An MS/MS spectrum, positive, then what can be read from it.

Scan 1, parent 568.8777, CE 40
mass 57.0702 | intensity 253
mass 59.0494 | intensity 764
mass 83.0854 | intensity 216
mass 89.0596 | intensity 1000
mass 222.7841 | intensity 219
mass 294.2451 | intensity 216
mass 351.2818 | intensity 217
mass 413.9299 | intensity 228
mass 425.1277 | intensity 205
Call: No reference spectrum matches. No formula scored well. RT 11.6 min.

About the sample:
Sample origin: Canis lupus familiaris
MS platform: Thermo Q Exactive Orbitrap
Material: serum
Sample metadata: chromatography: Reversed phase; ACE Excel 2 C18-PFP (100 x 2.1mm, 2um)
Project: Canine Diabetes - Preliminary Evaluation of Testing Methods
